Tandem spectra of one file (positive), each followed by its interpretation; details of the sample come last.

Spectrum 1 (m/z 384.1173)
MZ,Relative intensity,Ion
127.0044,0.05,
138.0570,0.04,
162.0809,0.14,
164.9846,0.06,
182.9977,0.14,
188.0550,0.15,C7H10NO5+
192.0519,0.14,
201.0064,0.09,
202.0132,0.05,
206.0668,0.08,
219.0194,0.11,
234.0690,0.05,
252.0740,1.00,C9H10N5O4+ from *n1cnc2c(NC(CC(=O)O)C(=O)O)ncnc21
253.0761,0.08,
257.0346,0.12,
285.0778,0.05,
377.9816,0.06,
384.1180,0.77,C14H18N5O8+ precursor
Result: [M+H]+ of C14H17N5O8, probably S-N6-succinyladenosine, O=C(O)CC(Nc1ncnc2c1ncn2C1OC(CO)C(O)C1O)C(=O)O. (p = 0.85). RT = 1.3 min.
Ranked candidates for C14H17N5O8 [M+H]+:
  S-N6-succinyladenosine, O=C(O)CC(Nc1ncnc2c1ncn2C1OC(CO)C(O)C1O)C(=O)O 85%
  not listed 15%

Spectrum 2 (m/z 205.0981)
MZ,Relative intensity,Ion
112.0304,0.03,
115.0349,0.06,
115.0518,0.05,C4H7N2O2+ (C7H6 lost)
118.0651,0.04,C8H8N+ (C3H5NO2 lost)
132.0711,0.03,
143.0734,0.03,
144.0826,0.05,
146.0605,0.20,C9H8NO+ (C2H5NO lost)
156.0074,0.05,
159.0276,0.04,
160.0918,0.07,
167.9885,0.04,
177.0551,0.05,
188.0274,0.09,
188.0712,1.00,C11H10NO2+ (NH3 lost)
189.0731,0.14,
191.0634,0.05,
205.0975,0.39,C11H13N2O2+ precursor
Result: Ion C11H13N2O2+, likely [M+H]+ of C11H12N2O2; structure open. A better scan would help confirm this. (p = 0.92). RT = 1.4 min.
Ranked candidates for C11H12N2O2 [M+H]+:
  2-(1H-indol-3-ylmethylamino)acetic acid, O=C(O)CNCc1c[nH]c2ccccc12 32%
  not listed 68%

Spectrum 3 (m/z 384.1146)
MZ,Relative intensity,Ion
136.0633,0.18,
139.9572,0.09,
162.0822,0.27,
183.0038,0.18,
188.0534,0.12,
192.0531,0.34,
201.0063,0.31,
206.0666,0.15,
252.0444,0.21,
252.0741,0.95,C9H10N5O4+ from *n1cnc2c(NC(CC(=O)O)C(=O)O)ncnc21
253.0758,0.22,
254.0939,0.09,
257.0348,0.37,
275.0244,0.11,C7H7N4O8+
275.0456,0.15,
365.1359,0.18,
367.1630,0.09,
384.1155,1.00,C14H18N5O8+ precursor
Result: [M+H]+ of C14H17N5O8, probably S-N6-succinyladenosine, O=C(O)CC(Nc1ncnc2c1ncn2C1OC(CO)C(O)C1O)C(=O)O. A better scan would help confirm this. (p = 0.74). RT = 1.4 min.
Ranked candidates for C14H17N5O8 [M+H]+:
  S-N6-succinyladenosine, O=C(O)CC(Nc1ncnc2c1ncn2C1OC(CO)C(O)C1O)C(=O)O 74%
  not listed 26%

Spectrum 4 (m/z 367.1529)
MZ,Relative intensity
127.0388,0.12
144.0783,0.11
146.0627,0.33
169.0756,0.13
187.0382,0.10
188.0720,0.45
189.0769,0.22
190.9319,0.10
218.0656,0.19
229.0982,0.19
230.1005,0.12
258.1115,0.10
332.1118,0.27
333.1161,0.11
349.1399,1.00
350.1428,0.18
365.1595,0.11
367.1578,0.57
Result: Best ion formula, uncertain: C22H23O5+. The call may need more than this one scan. RT = 1.4 min

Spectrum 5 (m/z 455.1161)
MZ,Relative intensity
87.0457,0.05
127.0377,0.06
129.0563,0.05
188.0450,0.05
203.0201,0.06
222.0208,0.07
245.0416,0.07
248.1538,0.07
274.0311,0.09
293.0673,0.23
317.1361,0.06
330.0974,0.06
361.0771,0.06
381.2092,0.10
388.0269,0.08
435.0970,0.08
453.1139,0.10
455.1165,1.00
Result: Not annotated. RT = 1.4 min

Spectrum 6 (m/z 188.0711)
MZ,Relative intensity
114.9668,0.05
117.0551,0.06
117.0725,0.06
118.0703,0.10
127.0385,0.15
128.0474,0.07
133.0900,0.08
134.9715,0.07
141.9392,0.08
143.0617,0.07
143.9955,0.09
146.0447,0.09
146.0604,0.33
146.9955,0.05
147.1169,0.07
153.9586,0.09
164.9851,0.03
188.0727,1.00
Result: Best ion formula, uncertain: C11H10NO2+. RT = 1.4 min

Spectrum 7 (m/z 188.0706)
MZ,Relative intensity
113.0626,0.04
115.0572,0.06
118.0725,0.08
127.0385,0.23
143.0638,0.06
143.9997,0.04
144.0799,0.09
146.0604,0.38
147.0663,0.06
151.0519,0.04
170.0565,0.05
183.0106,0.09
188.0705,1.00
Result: Composition C11H10NO2+; not identified further. RT = 1.4 min

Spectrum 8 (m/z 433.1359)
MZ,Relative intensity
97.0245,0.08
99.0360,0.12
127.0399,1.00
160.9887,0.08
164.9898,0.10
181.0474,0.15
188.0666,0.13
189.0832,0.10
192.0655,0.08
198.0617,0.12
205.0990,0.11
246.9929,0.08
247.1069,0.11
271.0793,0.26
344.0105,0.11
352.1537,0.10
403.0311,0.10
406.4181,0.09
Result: Best ion formula, uncertain: C18H25O12+. A better scan would help confirm this. RT = 1.5 min

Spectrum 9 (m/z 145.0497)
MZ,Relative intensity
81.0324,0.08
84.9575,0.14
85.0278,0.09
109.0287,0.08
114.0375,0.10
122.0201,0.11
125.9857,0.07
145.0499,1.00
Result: Composition C6H9O4+; not identified further. RT = 1.5 min

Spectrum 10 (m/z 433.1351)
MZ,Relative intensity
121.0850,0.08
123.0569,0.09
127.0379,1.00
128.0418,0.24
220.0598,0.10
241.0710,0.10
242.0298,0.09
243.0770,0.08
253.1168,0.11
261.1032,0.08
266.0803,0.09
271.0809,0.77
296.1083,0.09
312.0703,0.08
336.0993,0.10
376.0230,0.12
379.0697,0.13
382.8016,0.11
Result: Best ion formula, uncertain: C18H25O12+. RT = 1.6 min

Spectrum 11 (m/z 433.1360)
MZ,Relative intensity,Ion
84.0431,0.05,
127.0380,1.00,C6H7O3+
128.0454,0.09,
199.0792,0.06,
200.0807,0.05,
207.0778,0.06,
234.0948,0.06,
241.0728,0.07,C11H13O6+
254.1056,0.07,
271.0868,0.17,
272.0840,0.11,
280.1172,0.06,
282.0705,0.05,
289.0919,0.08,C12H17O8+
332.1775,0.07,
381.1532,0.07,
388.0750,0.07,
431.1269,0.09,
Result: Ion C18H25O12+, likely [M+H]+ of C18H24O12; structure open. (p = 0.83). RT = 1.6 min

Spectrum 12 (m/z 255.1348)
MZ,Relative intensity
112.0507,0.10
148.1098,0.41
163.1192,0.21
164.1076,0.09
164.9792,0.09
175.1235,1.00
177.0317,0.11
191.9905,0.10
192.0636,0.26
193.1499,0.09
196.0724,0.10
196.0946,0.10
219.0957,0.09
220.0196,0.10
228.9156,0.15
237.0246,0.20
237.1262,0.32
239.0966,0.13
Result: Ion C12H19N2O4+, likely [M+H]+ of C12H18N2O4; structure open. RT = 1.7 min

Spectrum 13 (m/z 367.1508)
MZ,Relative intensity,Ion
127.0371,0.13,
130.0634,0.14,
132.0822,0.08,C9H10N+
144.0795,0.08,
146.0602,0.11,C9H8NO+
188.0701,0.50,C11H10NO2+
189.0722,0.11,
217.1001,0.07,
218.0667,0.10,C8H12NO6+
229.0971,0.43,C13H13N2O2+
246.1153,0.08,
258.1082,0.17,
314.1075,0.09,
332.1138,0.39,C17H18NO6+ (H2O + NH3 lost)
349.1428,1.00,C17H21N2O6+ (H2O lost)
350.1434,0.11,
365.1390,0.11,
367.1511,0.71,C17H23N2O7+ precursor
Result: Tentatively 1-beta-D-Glucopyranosyl-L-tryptophan, NC(Cc1cn(C2OC(CO)C(O)C(O)C2O)c2ccccc12)C(=O)O or a related isomer (C17H22N2O7, [M+H]+). A better scan would help confirm this. (p = 0.54). RT = 1.7 min.
Ranked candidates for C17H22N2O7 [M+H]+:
  1-beta-D-Glucopyranosyl-L-tryptophan, NC(Cc1cn(C2OC(CO)C(O)C(O)C2O)c2ccccc12)C(=O)O 37%
  N-(1-Deoxy-1-fructosyl)tryptophan, O=C(O)C(Cc1c[nH]c2ccccc12)NCC1(O)OC(CO)C(O)C1O 7%
  not listed 56%

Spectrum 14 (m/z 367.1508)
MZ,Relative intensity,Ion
130.0667,0.10,C9H8N+
132.0791,0.13,
144.0815,0.15,C10H10N+
145.0843,0.12,
146.0590,0.34,
156.0836,0.26,
168.0780,0.18,
188.0701,0.91,C11H10NO2+
210.0919,0.13,C14H12NO+
229.0988,0.54,C13H13N2O2+
230.0963,0.18,
258.1133,0.09,C15H16NO3+
276.1233,0.25,C15H18NO4+ (C2H5NO3 lost)
331.1328,0.17,
332.1140,0.27,C17H18NO6+ (H2O + NH3 lost)
349.1386,1.00,C17H21N2O6+ (H2O lost)
350.1440,0.19,
367.1490,0.62,C17H23N2O7+ precursor
Result: [M+H]+ of C17H22N2O7; probably 1-beta-D-Glucopyranosyl-L-tryptophan, NC(Cc1cn(C2OC(CO)C(O)C(O)C2O)c2ccccc12)C(=O)O or a near isomer. (p = 0.72). RT = 1.7 min.
Ranked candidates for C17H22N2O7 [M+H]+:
  1-beta-D-Glucopyranosyl-L-tryptophan, NC(Cc1cn(C2OC(CO)C(O)C(O)C2O)c2ccccc12)C(=O)O 18%
  Tryptophan 2-C-mannoside, NC(Cc1c(C2OC(CO)C(O)C(O)C2O)[nH]c2ccccc12)C(=O)O 11%
  not listed 71%

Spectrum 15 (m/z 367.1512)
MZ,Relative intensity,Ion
130.0654,0.27,C9H8N+
144.0809,0.29,C10H10N+
146.0615,0.30,C9H8NO+
156.0825,0.10,C11H10N+
170.0590,0.10,
188.0716,0.69,C11H10NO2+
189.0772,0.13,
202.0864,0.08,C12H12NO2+
218.0662,0.28,C8H12NO6+
229.0981,0.57,C13H13N2O2+
258.1164,0.14,
276.1194,0.13,
331.1344,0.11,
332.1117,0.24,C17H18NO6+ (H2O + NH3 lost)
349.1392,1.00,C17H21N2O6+ (H2O lost)
350.1465,0.14,
365.1288,0.15,
367.1516,0.59,C17H23N2O7+ precursor
Result: [M+H]+ of C17H22N2O7; probably 1-beta-D-Glucopyranosyl-L-tryptophan, NC(Cc1cn(C2OC(CO)C(O)C(O)C2O)c2ccccc12)C(=O)O or a near isomer. (p = 0.83). RT = 1.7 min.
Ranked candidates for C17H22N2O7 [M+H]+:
  Tryptophan 2-C-mannoside, NC(Cc1c(C2OC(CO)C(O)C(O)C2O)[nH]c2ccccc12)C(=O)O 30%
  1-beta-D-Glucopyranosyl-L-tryptophan, NC(Cc1cn(C2OC(CO)C(O)C(O)C2O)c2ccccc12)C(=O)O 22%
  O=C(O)C1Cc2c([nH]c3ccccc23)C(C(O)C(O)C(O)C(O)CO)N1 3%
  not listed 45%

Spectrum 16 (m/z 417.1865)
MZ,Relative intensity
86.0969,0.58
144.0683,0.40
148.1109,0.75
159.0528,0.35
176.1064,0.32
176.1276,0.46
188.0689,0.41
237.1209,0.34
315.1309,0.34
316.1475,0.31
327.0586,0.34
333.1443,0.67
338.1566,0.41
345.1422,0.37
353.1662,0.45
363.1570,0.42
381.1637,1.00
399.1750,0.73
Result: Neutral losses: H2O to 399.1750, 2 H2O to 381.1637, 3 H2O to 363.1570, C6H12O6 to 237.1209. By mass alone: 86.0969 C5H12N+. Possible markers: 86.0969 (leucine or isoleucine immonium). Tentative formulas, best first: C18H29N2O9+ (92% of fragment height). RT = 1.8 min

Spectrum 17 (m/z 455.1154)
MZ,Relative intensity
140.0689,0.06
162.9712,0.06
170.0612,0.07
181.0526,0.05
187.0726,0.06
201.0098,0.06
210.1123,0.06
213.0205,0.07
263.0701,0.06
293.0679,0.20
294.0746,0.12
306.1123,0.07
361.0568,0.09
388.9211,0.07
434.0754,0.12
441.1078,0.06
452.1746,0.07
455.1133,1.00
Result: Best ion formula, uncertain: C18H24NaO12+. Another ion of the same compound would help confirm this. RT = 1.9 min

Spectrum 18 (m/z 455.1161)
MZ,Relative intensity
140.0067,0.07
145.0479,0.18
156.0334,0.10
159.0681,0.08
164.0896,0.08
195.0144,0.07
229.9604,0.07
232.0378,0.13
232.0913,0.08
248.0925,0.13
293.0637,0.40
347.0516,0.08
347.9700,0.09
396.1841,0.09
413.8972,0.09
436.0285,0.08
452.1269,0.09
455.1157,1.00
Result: Composition C18H24NaO12+; not identified further. Another ion of the same compound would help confirm this. RT = 2.0 min

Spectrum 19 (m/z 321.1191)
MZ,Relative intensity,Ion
102.0580,0.10,
127.0385,1.00,C6H7O3+
132.0418,0.08,
138.0916,0.08,
148.0598,0.12,
155.0002,0.10,
159.0251,0.13,
159.0662,0.94,C7H11O4+
160.0701,0.11,
162.9504,0.12,
191.0353,0.11,C10H7O4+
206.0920,0.09,
228.9724,0.08,
246.9830,0.09,
279.0631,0.12,
286.1335,0.09,
292.3166,0.10,
309.0641,0.14,
Result: Best ion formula, uncertain: C13H21O9+. (p = 0.57). RT = 2.0 min

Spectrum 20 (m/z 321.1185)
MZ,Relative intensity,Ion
127.0385,1.00,C6H7O3+
129.1498,0.05,
141.0576,0.12,
145.0497,0.05,C6H9O4+
159.0657,0.80,C7H11O4+
160.0660,0.10,
228.9814,0.14,
230.0159,0.07,
234.0411,0.05,
245.9807,0.07,
246.9902,0.20,
253.9859,0.06,
272.0887,0.07,
279.0662,0.06,
299.0640,0.08,
305.0609,0.07,
319.2374,0.10,
321.1187,0.17,C13H21O9+ precursor
Result: Ion C13H21O9+, likely [M+H]+ of C13H20O9; structure open. (p = 0.81). RT = 2.0 min

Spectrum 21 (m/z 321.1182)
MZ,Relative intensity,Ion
85.0261,0.11,
127.0405,1.00,C6H7O3+
136.9267,0.22,
139.1246,0.20,
141.0526,0.19,
145.0518,0.17,
147.0346,0.11,
156.8878,0.10,
159.0649,1.00,C7H11O4+
212.1409,0.15,
217.1008,0.12,
219.0174,0.10,
222.9393,0.10,
239.9906,0.16,
246.9714,0.16,
259.1076,0.12,
308.0262,0.12,
308.0784,0.10,
Result: Best ion formula, uncertain: C13H21O9+. (p = 0.60). RT = 2.1 min

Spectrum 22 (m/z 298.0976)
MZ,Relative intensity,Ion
103.0231,0.08,
136.0346,0.07,
136.0616,1.00,C5H6N5+
147.0439,0.07,
166.0486,0.07,
196.9927,0.10,
197.9635,0.06,
208.1318,0.08,
226.9594,0.13,
228.9810,0.08,
231.1032,0.11,
254.0119,0.08,
259.0527,0.08,
262.0113,0.12,
279.1872,0.04,
296.1111,0.07,
296.1408,0.11,
298.0968,0.44,C11H16N5O3S+ precursor
Result: Tentatively 5'-methylthioadenosine, CSCC1OC(n2cnc3c(N)ncnc32)C(O)C1O or a related isomer (C11H15N5O3S, [M+H]+). A better scan would help confirm this. (p = 0.55). RT = 2.4 min.
Ranked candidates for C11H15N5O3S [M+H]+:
  5'-methylthioadenosine, CSCC1OC(n2cnc3c(N)ncnc32)C(O)C1O 31%
  CSC1C(O)C(CO)OC1n1cnc2c(N)ncnc21 8%
  CC1(n2cnc3c(N)ncnc32)OC(CO)C(O)C1S 3%
  not listed 58%

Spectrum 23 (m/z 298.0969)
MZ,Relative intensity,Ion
115.0385,0.08,C5H7O3+
121.0340,0.09,
136.0623,1.00,C5H6N5+
147.9918,0.05,
163.0398,0.05,
193.0457,0.05,
208.9134,0.07,
216.0302,0.06,
238.1240,0.05,
239.1873,0.06,
253.0425,0.09,
254.1405,0.09,
257.1473,0.04,
257.2480,0.06,
264.2337,0.06,
270.0738,0.12,
296.1159,0.05,
298.0962,0.30,C11H16N5O3S+ precursor
Result: Tentatively 5'-methylthioadenosine, CSCC1OC(n2cnc3c(N)ncnc32)C(O)C1O or a related isomer (C11H15N5O3S, [M+H]+). (p = 0.60). RT = 2.4 min.
Ranked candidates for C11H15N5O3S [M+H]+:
  5'-methylthioadenosine, CSCC1OC(n2cnc3c(N)ncnc32)C(O)C1O 39%
  CSC1C(O)C(CO)OC1n1cnc2c(N)ncnc21 5%
  CC1(n2cnc3c(N)ncnc32)OC(CO)C(O)C1S 5%
  not listed 51%

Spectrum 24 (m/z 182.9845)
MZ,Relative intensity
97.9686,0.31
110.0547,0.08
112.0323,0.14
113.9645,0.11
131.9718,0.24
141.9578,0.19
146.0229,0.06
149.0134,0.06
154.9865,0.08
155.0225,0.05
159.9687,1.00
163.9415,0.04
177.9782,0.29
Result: Reads as inorganic or metal-containing ion. (p = 0.80). RT = 2.6 min

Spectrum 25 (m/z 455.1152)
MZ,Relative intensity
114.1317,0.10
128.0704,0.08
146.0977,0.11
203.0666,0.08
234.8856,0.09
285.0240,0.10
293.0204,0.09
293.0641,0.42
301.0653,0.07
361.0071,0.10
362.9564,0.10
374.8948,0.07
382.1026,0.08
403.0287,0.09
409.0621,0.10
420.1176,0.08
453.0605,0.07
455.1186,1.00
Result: Best ion formula, uncertain: C18H24NaO12+. A better scan would help confirm this. RT = 2.7 min

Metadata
Species: Mus musculus
Acquired on: Bruker impact HD (Q-TOF)
Run details: time: embryonic day 17.5; material: maternal liver
Dataset: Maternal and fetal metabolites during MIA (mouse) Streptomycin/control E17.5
